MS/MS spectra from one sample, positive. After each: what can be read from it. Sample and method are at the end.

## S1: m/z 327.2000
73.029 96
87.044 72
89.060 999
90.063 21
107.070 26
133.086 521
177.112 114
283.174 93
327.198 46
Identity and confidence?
Likely heptaethylene glycol, OCCOCCOCCOCCOCCOCCOCCO (C14H30O8, [M+H]+). Likely class: Organooxygen compounds. Retention 42 s.
Possible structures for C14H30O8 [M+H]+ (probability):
- 0.74 heptaethylene glycol, OCCOCCOCCOCCOCCOCCOCCO
- 0.26 not listed
Peaks:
- 327.198 precursor
- 283.174 C12H27O7+ loss of C2H4O
- 177.112 C8H17O4+ (piece *CCOCCOCCOCCO)
- 89.060 C4H9O2+ (piece *CCOCCO)
- 87.044 C4H7O2+
- 73.029 C3H5O2+

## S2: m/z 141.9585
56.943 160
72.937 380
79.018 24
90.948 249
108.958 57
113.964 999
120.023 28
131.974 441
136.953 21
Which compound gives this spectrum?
Likely inorganic or metal-containing ion. Retention 35 s.

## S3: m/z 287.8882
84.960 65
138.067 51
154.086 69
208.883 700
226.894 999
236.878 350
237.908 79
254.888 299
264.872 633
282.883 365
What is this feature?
Likely inorganic or metal-containing ion. Retention 40 s.

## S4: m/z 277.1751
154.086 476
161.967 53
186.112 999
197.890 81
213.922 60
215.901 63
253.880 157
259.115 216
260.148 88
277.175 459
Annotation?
C12H25N2O5+; most likely C12H24N2O5 as [M+H]+. No structure assigned. This scan alone may not settle the call. Retention 30 s.
Possible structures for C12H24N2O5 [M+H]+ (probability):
- 0.12 [O-][N+]1(CCOCC[N+]2([O-])CCOCC2)CCOCC1 (in silico)
- 0.03 4-[2-(2-morpholin-4-yloxyethoxy)ethoxy]morpholine, C(CON1CCOCC1)OCCON1CCOCC1
- 0.85 not listed
Peaks:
- 277.175 precursor
- 260.148 C12H22NO5+ loss of NH3
- 186.112 C9H16NO3+ loss of C3H9NO2

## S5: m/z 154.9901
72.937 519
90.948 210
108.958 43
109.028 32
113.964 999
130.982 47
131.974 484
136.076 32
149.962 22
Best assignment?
Likely inorganic or metal-containing ion. Retention 24 s.

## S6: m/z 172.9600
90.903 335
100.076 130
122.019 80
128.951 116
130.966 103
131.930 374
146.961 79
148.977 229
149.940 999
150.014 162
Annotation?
Likely inorganic or metal-containing ion. Retention 31 s.

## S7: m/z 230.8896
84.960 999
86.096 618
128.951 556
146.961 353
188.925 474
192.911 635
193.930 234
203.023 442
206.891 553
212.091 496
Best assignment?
Formula: undetermined. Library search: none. Retention 42 s.

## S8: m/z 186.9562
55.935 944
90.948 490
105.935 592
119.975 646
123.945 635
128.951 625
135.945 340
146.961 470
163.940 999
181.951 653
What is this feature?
Likely inorganic or metal-containing ion. Retention 29 s.

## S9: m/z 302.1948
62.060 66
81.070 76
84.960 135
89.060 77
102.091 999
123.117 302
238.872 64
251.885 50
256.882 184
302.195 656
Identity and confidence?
Tentatively CC1(C)CC(OC(=O)CCC(=O)O)CC(C)(C)N1CCO (C15H27NO5, [M+H]+). This scan alone may not settle the call. Retention 44 s.
Possible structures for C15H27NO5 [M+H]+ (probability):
- 0.54 CC1(C)CC(OC(=O)CCC(=O)O)CC(C)(C)N1CCO
- 0.04 CC1(C)CC(O)CC(C)(C)N1CCOC(=O)CCC(=O)O
- 0.03 CCON1C(C)(C)CC(OC(=O)CCC(=O)O)CC1(C)C
- 0.03 CC(O)N1C(C)(C)CC(OC(=O)CCC(=O)O)CC1(C)C
- 0.36 not listed
Peaks:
- 302.195 precursor
- 123.117 C9H15+
- 102.091 C5H12NO+
- 89.060 C4H9O2+
- 81.070 C6H9+
- 62.060 C2H8NO+

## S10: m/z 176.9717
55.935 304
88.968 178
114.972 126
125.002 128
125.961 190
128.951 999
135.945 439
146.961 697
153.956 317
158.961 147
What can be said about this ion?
Likely inorganic or metal-containing ion. Retention 37 s.

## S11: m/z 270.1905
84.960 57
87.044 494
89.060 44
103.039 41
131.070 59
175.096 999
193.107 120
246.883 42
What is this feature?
Ion formula probably C11H28NO6+. Retention 35 s.
Peaks:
- 193.107 C8H17O5+ loss of C3H11NO
- 175.096 C8H15O4+ loss of C3H13NO2
- 131.070 C6H11O3+
- 103.039 C4H7O3+
- 89.060 C4H9O2+
- 87.044 C4H7O2+

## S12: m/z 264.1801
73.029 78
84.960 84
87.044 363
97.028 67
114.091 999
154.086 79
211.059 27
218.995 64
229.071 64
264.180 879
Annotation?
Ion formula probably C12H26NO5+. This scan alone may not settle the call. Retention 27 s.
Peaks:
- 264.180 precursor
- 114.091 C6H12NO+
- 97.028 C5H5O2+
- 87.044 C4H7O2+
- 73.029 C3H5O2+

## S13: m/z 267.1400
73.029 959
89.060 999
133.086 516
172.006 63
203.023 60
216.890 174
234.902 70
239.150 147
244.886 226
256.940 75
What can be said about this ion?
Fragments with one fitting formula: 89.060 C4H9O2+, 73.029 C3H5O2+. Often a marker: 89.060 (polyethylene glycol unit); isomers are possible. Formula: undetermined. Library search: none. Retention 43 s.

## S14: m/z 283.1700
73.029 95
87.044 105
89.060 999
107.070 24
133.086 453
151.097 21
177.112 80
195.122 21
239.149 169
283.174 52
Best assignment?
Fragments with one fitting formula: 89.060 C4H9O2+, 87.044 C4H7O2+, 73.029 C3H5O2+. Often a marker: 89.060 (polyethylene glycol unit); isomers are possible. Formula: undetermined. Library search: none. Retention 36 s.

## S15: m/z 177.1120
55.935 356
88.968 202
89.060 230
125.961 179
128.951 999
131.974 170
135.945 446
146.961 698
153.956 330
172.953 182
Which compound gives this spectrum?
Likely inorganic or metal-containing ion. Retention 29 s.

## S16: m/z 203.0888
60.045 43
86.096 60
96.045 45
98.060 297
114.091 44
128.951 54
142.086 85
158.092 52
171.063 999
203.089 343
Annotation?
Ion formula probably C7H16NaO5+. This scan alone may not settle the call. Retention 24 s.
Peaks:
- 203.089 precursor
- 171.063 C6H12NaO4+ loss of CH4O

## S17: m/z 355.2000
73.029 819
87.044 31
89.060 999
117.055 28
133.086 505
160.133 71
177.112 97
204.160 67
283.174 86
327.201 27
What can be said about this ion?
Fragments with one fitting formula: 89.060 C4H9O2+, 73.029 C3H5O2+. Often a marker: 89.060 (polyethylene glycol unit); isomers are possible. Formula: undetermined. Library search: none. Retention 36 s.

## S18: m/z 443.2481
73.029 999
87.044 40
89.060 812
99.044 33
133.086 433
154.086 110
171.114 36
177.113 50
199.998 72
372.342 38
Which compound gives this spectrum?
C19H39O11+; most likely C19H38O11 as [M+H]+. No structure assigned. Retention 31 s.
Possible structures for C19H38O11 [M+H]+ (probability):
- 0.17 O=COCCOCCOCCOCCOCCOCCOCCOCCOCCO (in silico)
- 0.05 O=C(O)CCOCCOCCOCCOCCOCCOCCOCCOCCO
- 0.78 not listed
Peaks:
- 177.113 C8H17O4+
- 89.060 C4H9O2+
- 87.044 C4H7O2+
- 73.029 C3H5O2+

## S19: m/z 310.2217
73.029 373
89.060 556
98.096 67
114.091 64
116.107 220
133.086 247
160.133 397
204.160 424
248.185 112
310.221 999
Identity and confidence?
Ion formula probably C14H32NO6+. Another ion of the same compound would help confirm this. Retention 31 s.
Peaks:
- 310.221 precursor
- 248.185 C12H26NO4+ loss of C2H6O2
- 204.160 C10H22NO3+
- 160.133 C8H18NO2+
- 116.107 C6H14NO+
- 114.091 C6H12NO+
- 98.096 C6H12N+
- 89.060 C4H9O2+
- 73.029 C3H5O2+

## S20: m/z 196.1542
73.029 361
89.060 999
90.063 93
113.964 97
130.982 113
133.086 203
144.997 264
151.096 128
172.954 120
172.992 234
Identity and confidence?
Likely 2-[2-(2-Ethoxyethoxy)ethoxy]ethanol, CCOCCOCCOCCO or a close isomer (C8H18O4, [M+NH4]+). Retention 23 s.
Possible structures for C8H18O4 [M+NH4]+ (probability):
- 0.48 2-[2-(2-Ethoxyethoxy)ethoxy]ethanol, CCOCCOCCOCCO
- 0.52 not listed
Peaks:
- 151.096 C6H15O4+ loss of C2H7N
- 89.060 C4H9O2+
- 73.029 C3H5O2+

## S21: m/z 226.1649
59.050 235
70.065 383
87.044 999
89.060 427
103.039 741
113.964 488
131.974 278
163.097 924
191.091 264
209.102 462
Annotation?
Ion formula probably C9H24NO5+. Retention 25 s.
Peaks:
- 163.097 C7H15O4+ loss of C2H9NO
- 103.039 C4H7O3+
- 89.060 C4H9O2+
- 87.044 C4H7O2+
- 59.050 C3H7O+

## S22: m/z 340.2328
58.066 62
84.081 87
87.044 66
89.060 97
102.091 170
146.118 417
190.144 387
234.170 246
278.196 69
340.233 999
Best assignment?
Ion formula probably C15H34NO7+. Retention 37 s.
Peaks:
- 340.233 precursor
- 278.196 C13H28NO5+ loss of C2H6O2
- 234.170 C11H24NO4+
- 190.144 C9H20NO3+
- 146.118 C7H16NO2+
- 102.091 C5H12NO+
- 89.060 C4H9O2+
- 87.044 C4H7O2+
- 84.081 C5H10N+
- 58.066 C3H8N+

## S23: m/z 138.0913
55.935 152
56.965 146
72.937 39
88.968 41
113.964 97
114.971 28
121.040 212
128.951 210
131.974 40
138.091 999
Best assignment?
Ion formula probably C8H12NO+. Retention 25 s.

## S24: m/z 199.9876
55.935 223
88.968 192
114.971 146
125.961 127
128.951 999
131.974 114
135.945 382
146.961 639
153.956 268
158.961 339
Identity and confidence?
Likely inorganic or metal-containing ion. Retention 29 s.

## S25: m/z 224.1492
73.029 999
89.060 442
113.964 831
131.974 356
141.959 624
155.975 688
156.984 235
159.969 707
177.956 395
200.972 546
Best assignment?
C9H22NO5+; most likely C9H18O5 as [M+NH4]+. No structure assigned. Some main peaks are unassigned, so the spectrum may be mixed. Retention 37 s.

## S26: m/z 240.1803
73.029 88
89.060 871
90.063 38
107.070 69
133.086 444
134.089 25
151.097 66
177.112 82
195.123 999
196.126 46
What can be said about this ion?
Tentatively 3,6,9,12-Tetraoxatetradecan-1-ol, CCOCCOCCOCCOCCO (C10H22O5, [M+NH4]+). Likely class: Organooxygen compounds. Retention 27 s.
Possible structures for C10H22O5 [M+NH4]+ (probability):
- 0.54 3,6,9,12-Tetraoxatetradecan-1-ol, CCOCCOCCOCCOCCO
- 0.46 not listed
Peaks:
- 195.123 C8H19O5+ loss of C2H7N
- 177.112 C8H17O4+ loss of C2H9NO
- 151.097 C6H15O4+ loss of C4H11NO
- 107.070 C4H11O3+
- 89.060 C4H9O2+
- 73.029 C3H5O2+

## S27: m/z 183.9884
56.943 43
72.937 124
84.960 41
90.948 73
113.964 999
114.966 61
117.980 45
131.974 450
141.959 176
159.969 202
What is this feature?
Likely inorganic or metal-containing ion. Retention 41 s.

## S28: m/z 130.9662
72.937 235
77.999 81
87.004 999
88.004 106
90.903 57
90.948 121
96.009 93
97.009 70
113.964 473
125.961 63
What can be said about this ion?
Likely iron adduct ion: FeC2H5NO2+. Retention 32 s.

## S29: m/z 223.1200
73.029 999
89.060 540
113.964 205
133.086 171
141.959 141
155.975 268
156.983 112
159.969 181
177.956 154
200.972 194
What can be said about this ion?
Fragments with one fitting formula: 89.060 C4H9O2+, 73.029 C3H5O2+. Often a marker: 89.060 (polyethylene glycol unit); isomers are possible. Formula: undetermined. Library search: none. Retention 26 s.

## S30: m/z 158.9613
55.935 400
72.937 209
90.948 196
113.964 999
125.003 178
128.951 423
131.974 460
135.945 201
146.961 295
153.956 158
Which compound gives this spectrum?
Likely inorganic or metal-containing ion. Retention 27 s.

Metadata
Source given for the study: environmental samples
Acquired on: Q Exactive
Preparation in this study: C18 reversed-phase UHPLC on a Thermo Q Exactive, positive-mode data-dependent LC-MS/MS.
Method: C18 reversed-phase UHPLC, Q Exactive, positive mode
Dataset: EMP 500 Metabolomics
